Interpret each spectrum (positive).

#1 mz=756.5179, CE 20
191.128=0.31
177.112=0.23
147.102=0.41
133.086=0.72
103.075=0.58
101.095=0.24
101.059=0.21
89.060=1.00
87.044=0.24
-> Ranked ion formulas (unconfirmed): C41H75NO9P+ (score 0.45, explains 100%). Fragments with one fitting formula: 89.060 C4H9O2+, 87.044 C4H7O2+. The spectrum may be mixed. tR 198 s.

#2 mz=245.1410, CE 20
227.128=0.15 [C12H19O4+]
177.090=0.12 [C11H13O2+]
169.086=0.15 [C9H13O3+]
151.076=0.26 [C9H11O2+]
124.084=0.11
123.081=1.00 [C8H11O+]
113.060=0.11 [C6H9O2+]
105.070=0.14 [C8H9+]
95.085=0.49 [C7H11+]
81.070=0.24 [C6H9+]
-> Ion formula probably C12H21O5+. Another ion of the same compound would help confirm this. Confidence 0.61. tR 196 s.

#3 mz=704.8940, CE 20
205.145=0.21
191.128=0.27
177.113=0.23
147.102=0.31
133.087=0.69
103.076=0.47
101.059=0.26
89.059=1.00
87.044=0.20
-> Fragments with one fitting formula: 89.059 C4H9O2+, 87.044 C4H7O2+. The spectrum may be mixed. tR 195 s.

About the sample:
Species: Homo sapiens
Instrument: Bruker Impact II QqTOF
Sample: method: HILIC; SeQuant ZIC-pHILIC Column; Bruker Impact II QqTOF; material: serum; clinical group: decompensated NAFLD-related cirrhosis; chromatography: HILIC; SeQuant ZIC-pHILIC Column
Data set: Cirrhosis-related metabolomics study
Accession: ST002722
